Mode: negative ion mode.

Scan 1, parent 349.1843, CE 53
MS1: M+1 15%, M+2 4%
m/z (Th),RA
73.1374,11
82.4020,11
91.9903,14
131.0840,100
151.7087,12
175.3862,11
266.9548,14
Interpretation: Best ion formula, uncertain: C12H25N6O6-. Another ion of the same compound would help confirm this. tR 755 s.

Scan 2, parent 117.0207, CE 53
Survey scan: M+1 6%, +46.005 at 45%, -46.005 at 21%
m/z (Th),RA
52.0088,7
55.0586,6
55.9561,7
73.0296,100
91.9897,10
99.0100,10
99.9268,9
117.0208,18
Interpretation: Best ion formula, uncertain: C5HN4-. Another ion of the same compound would help confirm this. tR 758 s.

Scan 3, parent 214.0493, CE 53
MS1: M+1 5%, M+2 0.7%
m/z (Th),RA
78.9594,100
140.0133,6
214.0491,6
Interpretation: [M-H]- of C5H14NO6P, probably glycerol-3-phosphoethanolamine, NCCOP(=O)(O)OCC(O)CO. Likely class: Glycerophospholipids. tR 758 s.
Ranked candidates for C5H14NO6P [M-H]-: glycerol-3-phosphoethanolamine, NCCOP(=O)(O)OCC(O)CO, p=77%; NCCOP(=O)(O)OC(CO)CO (in silico), p=3%; none of these, p=20%
Peak formulas, by exact mass: 214.0491 = C5H13NO6P- precursor; 78.9594 = O3P- metaphosphate

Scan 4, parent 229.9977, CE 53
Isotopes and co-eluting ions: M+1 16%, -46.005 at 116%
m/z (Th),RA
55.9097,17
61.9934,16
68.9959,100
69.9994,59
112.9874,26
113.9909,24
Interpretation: Best ion formula, uncertain: C4H3F6O4-. What was isolated is the M+1 isotope of that ion. tR 759 s.

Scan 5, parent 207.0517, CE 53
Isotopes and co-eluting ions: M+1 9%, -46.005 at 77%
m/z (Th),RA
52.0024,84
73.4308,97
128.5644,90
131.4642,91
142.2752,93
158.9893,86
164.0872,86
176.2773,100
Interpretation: Best ion formula, uncertain: C7H11O7-. This scan alone may not settle the call. Some main peaks are unassigned, so the spectrum may be mixed. tR 759 s.

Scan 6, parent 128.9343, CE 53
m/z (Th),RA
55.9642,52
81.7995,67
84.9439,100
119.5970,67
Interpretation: Reads as inorganic or metal-containing ion. This scan alone may not settle the call. The spectrum may be mixed. tR 759 s.

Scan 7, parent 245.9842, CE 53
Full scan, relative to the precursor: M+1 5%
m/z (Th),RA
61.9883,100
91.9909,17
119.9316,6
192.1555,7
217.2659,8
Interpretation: Ranked ion formulas (unconfirmed): C4H9NO7PS- (score 0.56, explains 64%). tR 762 s.

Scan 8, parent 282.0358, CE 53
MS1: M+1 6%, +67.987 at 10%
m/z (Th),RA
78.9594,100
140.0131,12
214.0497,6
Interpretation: [M-H+HCOONa]- of C5H14NO6P; best candidate, uncertain: glycerol-3-phosphoethanolamine, NCCOP(=O)(O)OCC(O)CO. Another ion of the same compound would help confirm this. tR 762 s.
Peak formulas, by exact mass: 214.0497 = C5H13NO6P- loss of CHNaO2; 78.9594 = O3P-

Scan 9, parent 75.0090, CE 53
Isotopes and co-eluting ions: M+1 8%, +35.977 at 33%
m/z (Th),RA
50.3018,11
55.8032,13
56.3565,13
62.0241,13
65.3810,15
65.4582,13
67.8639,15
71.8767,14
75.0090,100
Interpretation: Best ion formula, uncertain: C2H3O3-. Possibly formed in the source. Some main peaks are unassigned, so the spectrum may be mixed. tR 762 s.

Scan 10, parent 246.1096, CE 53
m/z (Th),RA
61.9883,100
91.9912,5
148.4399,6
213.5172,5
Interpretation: Composition C9H16N3O5-; not identified further. This scan alone may not settle the call. The spectrum may be mixed. tR 765 s.

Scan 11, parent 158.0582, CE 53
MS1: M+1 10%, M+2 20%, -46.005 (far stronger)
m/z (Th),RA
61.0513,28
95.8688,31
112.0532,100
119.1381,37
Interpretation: Best ion formula, uncertain: C3H13NO4P-. This scan alone may not settle the call. tR 765 s.

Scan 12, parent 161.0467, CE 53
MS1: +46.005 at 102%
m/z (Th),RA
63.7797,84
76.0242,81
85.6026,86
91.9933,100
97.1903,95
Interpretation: Best ion formula, uncertain: C7H5N4O-. Another ion of the same compound would help confirm this. Some main peaks are unassigned, so the spectrum may be mixed. tR 766 s.

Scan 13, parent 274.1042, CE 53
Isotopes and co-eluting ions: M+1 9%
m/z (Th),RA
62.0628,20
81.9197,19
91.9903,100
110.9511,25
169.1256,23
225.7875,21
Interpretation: Ranked ion formulas (unconfirmed): C10H16N3O6- (score 0.13, explains 30%). tR 769 s.

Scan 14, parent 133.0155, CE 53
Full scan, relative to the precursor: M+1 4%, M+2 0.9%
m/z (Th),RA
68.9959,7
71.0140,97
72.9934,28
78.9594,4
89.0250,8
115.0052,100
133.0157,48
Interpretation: Best ion formula, uncertain: C5HN4O-. This scan alone may not settle the call. tR 771 s.

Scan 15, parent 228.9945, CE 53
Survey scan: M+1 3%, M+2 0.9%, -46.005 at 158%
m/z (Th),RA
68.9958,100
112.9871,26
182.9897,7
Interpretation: Best ion formula, uncertain: C4H3F6O4-. tR 771 s.
Peak formulas, by exact mass: 182.9897 = C3HF6O2- loss of CH2O2; 68.9958 = CF3- loss of C3H3F3O4

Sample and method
Mass spectrometer: Thermo Q Exactive Orbitrap
Preparation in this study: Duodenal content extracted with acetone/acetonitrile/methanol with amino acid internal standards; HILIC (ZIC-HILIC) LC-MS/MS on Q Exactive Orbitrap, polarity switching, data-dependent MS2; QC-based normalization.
Run type: pooled QC
Sample: sample source: Quality Control; chromatography: HILIC; Merck SeQuant ZIC-HILIC (150 x 2.1 mm, 5 µm); material: Duodenum
Study: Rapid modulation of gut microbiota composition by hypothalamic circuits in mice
